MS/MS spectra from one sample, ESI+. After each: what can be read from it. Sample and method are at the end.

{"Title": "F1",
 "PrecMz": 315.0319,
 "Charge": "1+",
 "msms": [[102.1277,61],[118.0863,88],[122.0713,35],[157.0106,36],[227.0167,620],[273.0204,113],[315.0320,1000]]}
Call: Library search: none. Formula candidates: C8H15N2O7S2+ (score 0.13, explains 71%); C11H12ClN4O3S+ (score 0.12, explains 74%). Precursor loses C2H2O to 273.0204. Low-mass fragments fit 102.1277 C6H16N+. It comes off at 0.7 min.

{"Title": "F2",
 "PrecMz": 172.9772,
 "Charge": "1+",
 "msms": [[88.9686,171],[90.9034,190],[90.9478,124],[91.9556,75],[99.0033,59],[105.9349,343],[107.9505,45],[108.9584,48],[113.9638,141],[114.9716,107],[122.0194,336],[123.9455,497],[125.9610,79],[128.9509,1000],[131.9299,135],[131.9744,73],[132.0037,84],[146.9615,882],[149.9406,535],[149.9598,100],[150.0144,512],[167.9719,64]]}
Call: Likely inorganic or metal-containing ion. It comes off at 0.7 min.

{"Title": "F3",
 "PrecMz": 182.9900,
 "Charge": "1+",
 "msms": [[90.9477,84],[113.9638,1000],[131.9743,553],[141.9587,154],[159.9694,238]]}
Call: Likely inorganic or metal-containing ion. It comes off at 0.8 min.

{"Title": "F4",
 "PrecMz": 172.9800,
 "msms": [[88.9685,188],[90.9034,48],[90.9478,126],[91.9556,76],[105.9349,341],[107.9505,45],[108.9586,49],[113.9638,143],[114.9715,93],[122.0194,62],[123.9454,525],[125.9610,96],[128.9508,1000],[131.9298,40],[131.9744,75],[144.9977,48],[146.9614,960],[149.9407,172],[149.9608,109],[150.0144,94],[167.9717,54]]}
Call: Likely inorganic or metal-containing ion. It comes off at 0.8 min.

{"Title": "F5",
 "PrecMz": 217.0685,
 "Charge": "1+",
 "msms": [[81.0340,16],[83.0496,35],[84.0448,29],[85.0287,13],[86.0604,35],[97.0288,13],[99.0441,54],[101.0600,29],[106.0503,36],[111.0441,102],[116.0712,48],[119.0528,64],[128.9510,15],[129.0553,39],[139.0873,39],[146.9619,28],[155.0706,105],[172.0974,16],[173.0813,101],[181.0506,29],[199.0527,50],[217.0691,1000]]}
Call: Composition C7H14NaO6+; not identified further. A better scan would help confirm this. It comes off at 0.8 min.

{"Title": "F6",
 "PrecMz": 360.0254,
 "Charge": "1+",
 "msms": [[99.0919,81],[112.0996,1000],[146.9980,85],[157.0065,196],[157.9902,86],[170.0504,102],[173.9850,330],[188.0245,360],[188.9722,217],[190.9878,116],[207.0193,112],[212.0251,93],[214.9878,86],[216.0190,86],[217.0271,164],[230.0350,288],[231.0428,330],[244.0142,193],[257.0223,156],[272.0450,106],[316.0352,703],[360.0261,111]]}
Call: Reads as iron adduct ion (FeC11H16N2O8+). It comes off at 0.9 min.

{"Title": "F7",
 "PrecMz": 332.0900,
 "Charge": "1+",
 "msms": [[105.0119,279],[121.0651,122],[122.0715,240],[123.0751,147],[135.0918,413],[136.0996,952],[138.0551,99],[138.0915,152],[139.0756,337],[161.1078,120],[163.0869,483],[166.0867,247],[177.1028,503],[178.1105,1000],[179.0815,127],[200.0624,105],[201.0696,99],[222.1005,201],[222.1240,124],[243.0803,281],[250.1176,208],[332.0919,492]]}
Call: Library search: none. No confident formula. Low-mass fragments fit 161.1078 C10H13N2+, 138.0915 C8H12NO+, 138.0551 C7H8NO2+, 135.0918 C8H11N2+, 121.0651 C8H9O+. It comes off at 0.9 min.

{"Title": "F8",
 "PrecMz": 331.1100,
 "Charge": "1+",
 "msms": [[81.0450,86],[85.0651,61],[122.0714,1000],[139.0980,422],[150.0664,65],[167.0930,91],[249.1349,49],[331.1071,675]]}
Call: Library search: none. No confident formula. Low-mass fragments fit 122.0714 C6H8N3+, 85.0651 C5H9O+, 81.0450 C4H5N2+. It comes off at 0.9 min.

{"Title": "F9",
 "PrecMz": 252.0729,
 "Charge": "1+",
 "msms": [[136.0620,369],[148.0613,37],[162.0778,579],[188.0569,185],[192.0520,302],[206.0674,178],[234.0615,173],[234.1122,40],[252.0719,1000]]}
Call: Likely 2-(9H-purin-6-ylamino)butanedioic acid, O=C(O)CC(Nc1ncnc2[nH]cnc12)C(=O)O (C9H9N5O4, [M+H]+). It comes off at 0.9 min.
Fragment ions: 136.0620 = C5H6N5+ protonated adenine; 162.0778 = C7H8N5+; 188.0569 = C8H6N5O+; 192.0520 = C7H6N5O2+ from *C(Nc1ncnc2[nH]cnc12)C(=O)O; 206.0674 = C8H8N5O2+; 234.0615 = C9H8N5O3+; 252.0719 = precursor
Structure candidates for C9H9N5O4 [M+H]+, most likely first: 0.70 2-(9H-purin-6-ylamino)butanedioic acid, O=C(O)CC(Nc1ncnc2[nH]cnc12)C(=O)O; 0.30 not listed

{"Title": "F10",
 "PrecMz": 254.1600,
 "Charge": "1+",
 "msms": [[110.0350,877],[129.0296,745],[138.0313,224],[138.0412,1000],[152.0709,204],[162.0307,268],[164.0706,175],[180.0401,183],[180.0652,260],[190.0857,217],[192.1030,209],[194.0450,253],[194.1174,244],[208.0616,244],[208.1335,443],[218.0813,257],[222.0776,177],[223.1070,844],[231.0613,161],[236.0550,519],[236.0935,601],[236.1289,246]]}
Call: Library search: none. No confident formula. Low-mass fragments fit 110.0350 C4H4N3O+. It comes off at 0.9 min.

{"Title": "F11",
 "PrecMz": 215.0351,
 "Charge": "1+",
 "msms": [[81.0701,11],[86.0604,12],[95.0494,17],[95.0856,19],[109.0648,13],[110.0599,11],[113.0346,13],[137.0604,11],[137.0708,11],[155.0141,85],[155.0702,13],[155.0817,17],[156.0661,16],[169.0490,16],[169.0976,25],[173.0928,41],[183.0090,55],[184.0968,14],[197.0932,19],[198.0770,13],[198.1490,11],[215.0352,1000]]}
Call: C7H12NaO4S+; most likely C7H12O4S as [M+Na]+. No structure assigned. It comes off at 1.0 min.

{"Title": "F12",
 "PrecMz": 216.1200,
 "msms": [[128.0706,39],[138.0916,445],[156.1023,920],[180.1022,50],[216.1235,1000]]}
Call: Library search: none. No confident formula. It comes off at 1.0 min.

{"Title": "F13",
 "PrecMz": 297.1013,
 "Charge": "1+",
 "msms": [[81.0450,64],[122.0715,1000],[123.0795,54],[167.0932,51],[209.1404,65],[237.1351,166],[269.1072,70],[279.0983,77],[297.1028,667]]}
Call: Best ion formula, uncertain: C12H17N4O3S+. A better scan would help confirm this. It comes off at 1.0 min.
Fragment ions: 81.0450 = C4H5N2+; 122.0715 = C6H8N3+; 167.0932 = C7H11N4O+; 209.1404 = C10H17N4O+; 237.1351 = C11H17N4O2+; 269.1072 = C11H17N4O2S+; 297.1028 = precursor

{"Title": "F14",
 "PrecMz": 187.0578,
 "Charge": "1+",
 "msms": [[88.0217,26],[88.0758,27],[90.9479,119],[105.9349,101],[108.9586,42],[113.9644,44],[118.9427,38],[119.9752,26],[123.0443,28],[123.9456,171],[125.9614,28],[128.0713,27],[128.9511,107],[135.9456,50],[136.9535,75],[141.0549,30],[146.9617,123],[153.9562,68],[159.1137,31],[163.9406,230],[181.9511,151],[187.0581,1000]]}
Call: Best ion formula, uncertain: C6H12NaO5+. A better scan would help confirm this. Some main peaks are unassigned, so the spectrum may be mixed. It comes off at 1.0 min.

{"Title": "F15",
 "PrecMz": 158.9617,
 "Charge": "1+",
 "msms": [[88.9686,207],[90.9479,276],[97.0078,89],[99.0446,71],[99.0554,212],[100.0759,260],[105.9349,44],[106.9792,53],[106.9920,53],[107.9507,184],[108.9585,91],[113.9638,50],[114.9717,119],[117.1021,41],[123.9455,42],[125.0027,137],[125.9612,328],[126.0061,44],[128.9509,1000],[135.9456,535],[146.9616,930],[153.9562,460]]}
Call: Likely inorganic or metal-containing ion. It comes off at 1.0 min.

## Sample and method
Sample origin: Pseudo-nitzschia galaxiae
Acquired on: Q-Exactive
Study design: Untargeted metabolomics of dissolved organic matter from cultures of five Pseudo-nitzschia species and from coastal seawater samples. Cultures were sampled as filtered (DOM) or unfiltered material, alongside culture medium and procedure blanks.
Material: culture dissolved organic matter
Extract: filtered (DOM)
Title: Pseudonitzschia Metabolomes
MassIVE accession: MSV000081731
